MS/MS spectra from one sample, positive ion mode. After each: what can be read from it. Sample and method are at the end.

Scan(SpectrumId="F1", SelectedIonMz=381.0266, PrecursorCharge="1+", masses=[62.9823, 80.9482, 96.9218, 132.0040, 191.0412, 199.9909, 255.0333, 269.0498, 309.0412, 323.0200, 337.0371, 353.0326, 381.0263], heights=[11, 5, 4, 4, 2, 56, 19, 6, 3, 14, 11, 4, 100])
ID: Ion formula probably C14H10ClF4N2O4+. RT 0.3 min.
Peak assignments: 381.0263: precursor; 353.0326: C13H10ClF4N2O3+; 337.0371: C13H10ClF4N2O2+; 323.0200: C12H8ClF4N2O2+; 309.0412: C12H10ClF4N2O+; 269.0498: C12H9F2NO4+•; 255.0333: C11H9ClFN2O2+; 191.0412: C10H5F2N2+
Candidates for C14H9ClF4N2O4 [M+H]+, with the chance of each: flufenpyr, Cc1c(C(F)(F)F)cnn(-c2cc(OCC(=O)O)c(Cl)cc2F)c1=O (0.23); something else (0.77)

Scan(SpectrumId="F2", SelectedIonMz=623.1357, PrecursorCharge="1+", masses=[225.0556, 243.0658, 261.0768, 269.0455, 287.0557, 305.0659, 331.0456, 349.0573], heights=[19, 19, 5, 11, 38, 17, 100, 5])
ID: Formula candidates: C38H23O9+ (86% of fragment height). RT 0.4 min.

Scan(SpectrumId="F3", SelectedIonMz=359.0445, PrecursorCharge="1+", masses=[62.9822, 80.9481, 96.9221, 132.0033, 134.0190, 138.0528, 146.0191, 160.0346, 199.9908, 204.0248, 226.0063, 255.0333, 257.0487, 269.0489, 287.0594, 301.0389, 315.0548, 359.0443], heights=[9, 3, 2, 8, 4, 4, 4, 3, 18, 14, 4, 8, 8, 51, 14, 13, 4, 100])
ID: Formula candidates: C15H11N4O5S+ (88% of fragment height). RT 0.3 min.

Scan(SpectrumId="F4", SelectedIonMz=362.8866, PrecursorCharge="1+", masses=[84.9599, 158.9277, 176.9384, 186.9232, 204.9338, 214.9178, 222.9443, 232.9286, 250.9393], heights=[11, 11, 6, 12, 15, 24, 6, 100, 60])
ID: Reads as inorganic or metal-containing ion. RT 0.2 min.

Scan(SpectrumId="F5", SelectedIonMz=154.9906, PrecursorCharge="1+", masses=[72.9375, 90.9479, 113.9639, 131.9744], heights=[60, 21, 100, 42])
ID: Reads as inorganic or metal-containing ion. RT 0.0 min.

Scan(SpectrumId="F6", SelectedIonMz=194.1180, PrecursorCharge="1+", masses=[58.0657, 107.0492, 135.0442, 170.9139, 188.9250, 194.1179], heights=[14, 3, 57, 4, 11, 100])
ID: [M]+ of C11H16NO2; best candidate, uncertain: (4-carboxyphenyl)methyl-trimethylazanium, C[N+](C)(C)Cc1ccc(C(=O)O)cc1. RT 0.1 min.
Peak assignments: 194.1179: precursor; 135.0442: C8H7O2+; 107.0492: C7H7O+; 58.0657: C3H8N+
Candidates for C11H16NO2 [M]+, with the chance of each: (4-carboxyphenyl)methyl-trimethylazanium, C[N+](C)(C)Cc1ccc(C(=O)O)cc1 (0.67); (3-carboxyphenyl)methyl-trimethylazanium, C[N+](C)(C)Cc1cccc(C(=O)O)c1 (0.03); something else (0.30)

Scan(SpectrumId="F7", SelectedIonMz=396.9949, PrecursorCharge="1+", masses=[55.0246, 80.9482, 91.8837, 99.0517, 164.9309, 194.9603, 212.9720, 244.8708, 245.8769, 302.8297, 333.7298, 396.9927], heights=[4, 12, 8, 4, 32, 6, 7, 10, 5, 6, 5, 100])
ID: Reads as inorganic or metal-containing ion. RT 0.3 min.

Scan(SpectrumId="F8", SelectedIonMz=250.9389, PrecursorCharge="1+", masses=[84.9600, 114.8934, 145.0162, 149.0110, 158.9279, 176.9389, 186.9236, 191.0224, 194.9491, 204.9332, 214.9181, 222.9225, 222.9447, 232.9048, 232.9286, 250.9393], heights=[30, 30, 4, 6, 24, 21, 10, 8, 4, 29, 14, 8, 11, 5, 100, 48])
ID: Reads as inorganic or metal-containing ion. RT 0.2 min.

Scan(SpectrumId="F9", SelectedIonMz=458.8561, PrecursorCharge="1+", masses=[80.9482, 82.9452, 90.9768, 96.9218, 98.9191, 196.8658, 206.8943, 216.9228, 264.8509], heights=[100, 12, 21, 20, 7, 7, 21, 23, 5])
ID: Reads as inorganic or metal-containing ion. RT 0.3 min.

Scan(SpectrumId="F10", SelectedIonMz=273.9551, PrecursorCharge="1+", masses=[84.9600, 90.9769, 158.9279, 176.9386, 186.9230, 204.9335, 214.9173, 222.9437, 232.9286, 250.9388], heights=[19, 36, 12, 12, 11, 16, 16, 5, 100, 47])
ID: Reads as inorganic or metal-containing ion. RT 0.2 min.

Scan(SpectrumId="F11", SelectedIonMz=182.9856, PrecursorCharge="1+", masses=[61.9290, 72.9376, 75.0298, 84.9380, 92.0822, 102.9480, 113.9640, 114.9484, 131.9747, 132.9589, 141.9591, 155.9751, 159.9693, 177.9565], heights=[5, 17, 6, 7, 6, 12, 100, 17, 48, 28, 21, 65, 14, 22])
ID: Reads as inorganic or metal-containing ion. RT 0.1 min.

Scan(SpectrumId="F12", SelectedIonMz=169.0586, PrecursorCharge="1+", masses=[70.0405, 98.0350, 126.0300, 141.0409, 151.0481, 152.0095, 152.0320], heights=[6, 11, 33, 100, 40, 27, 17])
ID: The ion is C5H10N2NaO3+. RT 0.4 min.

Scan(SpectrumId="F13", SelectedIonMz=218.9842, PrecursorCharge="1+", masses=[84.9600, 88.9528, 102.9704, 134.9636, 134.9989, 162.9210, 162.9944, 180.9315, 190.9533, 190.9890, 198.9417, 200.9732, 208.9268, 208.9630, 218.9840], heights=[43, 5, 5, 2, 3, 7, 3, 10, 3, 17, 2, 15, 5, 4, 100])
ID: Reads as inorganic or metal-containing ion. RT 0.2 min.

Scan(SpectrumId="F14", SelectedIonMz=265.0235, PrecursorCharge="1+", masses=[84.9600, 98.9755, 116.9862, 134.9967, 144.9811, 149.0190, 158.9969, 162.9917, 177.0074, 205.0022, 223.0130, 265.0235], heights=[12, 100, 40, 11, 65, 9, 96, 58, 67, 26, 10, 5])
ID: Reads as calcium adduct ion (CaC7H13O8+). RT 0.4 min.

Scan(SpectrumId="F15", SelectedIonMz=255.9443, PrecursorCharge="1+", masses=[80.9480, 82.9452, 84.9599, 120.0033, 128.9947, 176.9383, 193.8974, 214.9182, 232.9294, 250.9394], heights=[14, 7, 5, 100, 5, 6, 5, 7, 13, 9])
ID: Reads as inorganic or metal-containing ion. A better scan would help confirm this. RT 0.2 min.

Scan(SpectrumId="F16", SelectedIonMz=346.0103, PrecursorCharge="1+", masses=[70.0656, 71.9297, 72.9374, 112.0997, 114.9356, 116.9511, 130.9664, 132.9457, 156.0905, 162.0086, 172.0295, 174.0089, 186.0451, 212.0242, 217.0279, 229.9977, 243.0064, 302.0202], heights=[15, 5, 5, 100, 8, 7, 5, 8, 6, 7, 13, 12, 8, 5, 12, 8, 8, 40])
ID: Neutral losses: CO2 to 302.0202. Fragments with one fitting formula: 70.0656 C4H8N+. RT 0.0 min.

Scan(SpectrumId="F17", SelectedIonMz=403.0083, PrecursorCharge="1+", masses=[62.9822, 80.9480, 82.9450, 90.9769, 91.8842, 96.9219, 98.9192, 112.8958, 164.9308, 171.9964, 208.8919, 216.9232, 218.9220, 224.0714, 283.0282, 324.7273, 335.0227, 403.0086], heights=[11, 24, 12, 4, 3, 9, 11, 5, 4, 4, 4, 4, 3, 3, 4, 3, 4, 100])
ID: Reads as inorganic or metal-containing ion. RT 0.3 min.

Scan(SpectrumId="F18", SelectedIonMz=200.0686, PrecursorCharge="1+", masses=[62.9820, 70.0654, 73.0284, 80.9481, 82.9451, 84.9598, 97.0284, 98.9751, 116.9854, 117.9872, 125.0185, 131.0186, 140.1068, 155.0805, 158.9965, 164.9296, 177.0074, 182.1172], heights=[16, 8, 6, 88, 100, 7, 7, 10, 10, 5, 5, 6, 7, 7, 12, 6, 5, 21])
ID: The ion is C7H15KNO3+. This ion alone may not settle the call. RT 0.3 min.

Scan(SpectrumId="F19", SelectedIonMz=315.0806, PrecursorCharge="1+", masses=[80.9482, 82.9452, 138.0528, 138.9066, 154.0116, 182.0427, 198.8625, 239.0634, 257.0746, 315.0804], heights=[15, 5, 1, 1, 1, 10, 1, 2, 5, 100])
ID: [M+Na]+ of C10H16N2O8, probably EDTA, O=C(O)CN(CCN(CC(=O)O)CC(=O)O)CC(=O)O. RT 0.3 min.

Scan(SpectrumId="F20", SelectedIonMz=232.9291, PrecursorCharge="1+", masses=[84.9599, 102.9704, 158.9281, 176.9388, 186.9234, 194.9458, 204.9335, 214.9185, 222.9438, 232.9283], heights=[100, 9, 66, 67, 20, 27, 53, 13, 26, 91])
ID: Reads as inorganic or metal-containing ion. RT 0.2 min.

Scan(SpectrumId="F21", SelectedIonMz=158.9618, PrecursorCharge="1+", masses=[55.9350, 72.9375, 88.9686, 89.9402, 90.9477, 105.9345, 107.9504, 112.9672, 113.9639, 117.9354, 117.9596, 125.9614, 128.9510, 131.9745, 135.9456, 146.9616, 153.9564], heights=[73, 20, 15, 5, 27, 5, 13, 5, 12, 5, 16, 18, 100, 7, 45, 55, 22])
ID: Reads as inorganic or metal-containing ion. RT 0.1 min.

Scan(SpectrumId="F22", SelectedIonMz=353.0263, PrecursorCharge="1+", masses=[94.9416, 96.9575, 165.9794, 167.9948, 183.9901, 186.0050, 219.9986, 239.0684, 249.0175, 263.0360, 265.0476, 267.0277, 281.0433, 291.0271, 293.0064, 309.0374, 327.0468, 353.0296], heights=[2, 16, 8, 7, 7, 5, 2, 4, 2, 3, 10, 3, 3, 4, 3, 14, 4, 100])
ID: Reads as calcium adduct ion (CaC10H14N2O8Na+). RT 0.3 min.

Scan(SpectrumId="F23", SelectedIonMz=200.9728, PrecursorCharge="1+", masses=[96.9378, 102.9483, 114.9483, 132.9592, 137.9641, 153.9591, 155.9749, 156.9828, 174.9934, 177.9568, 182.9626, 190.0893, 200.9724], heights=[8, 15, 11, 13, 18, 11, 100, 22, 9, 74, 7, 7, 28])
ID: Reads as inorganic or metal-containing ion. RT 0.0 min.

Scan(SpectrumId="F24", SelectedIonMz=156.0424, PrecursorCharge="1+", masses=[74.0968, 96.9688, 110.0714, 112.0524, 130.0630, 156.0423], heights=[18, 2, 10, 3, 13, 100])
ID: Neutral losses: CO2 to 112.0524, C3H9N to 96.9688. RT 0.3 min.

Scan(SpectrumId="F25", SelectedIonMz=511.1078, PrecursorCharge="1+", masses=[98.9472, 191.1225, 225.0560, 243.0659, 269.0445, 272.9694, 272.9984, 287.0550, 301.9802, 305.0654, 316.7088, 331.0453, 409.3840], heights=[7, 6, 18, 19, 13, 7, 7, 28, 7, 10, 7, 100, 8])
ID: Formula candidates: C18H27N2O11S2+ (84% of fragment height). Neutral losses: C6H12O6 to 331.0453. RT 0.4 min.

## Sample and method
Organism: Homo sapiens
Acquired on: Q Exactive
Study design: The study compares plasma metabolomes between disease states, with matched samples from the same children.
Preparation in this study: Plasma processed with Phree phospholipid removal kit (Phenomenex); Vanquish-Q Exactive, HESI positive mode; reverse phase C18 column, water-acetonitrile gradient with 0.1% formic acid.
Material: blood plasma
Extract: methanol-water 4:1
Clinical group: convalescent (healthy)
Method: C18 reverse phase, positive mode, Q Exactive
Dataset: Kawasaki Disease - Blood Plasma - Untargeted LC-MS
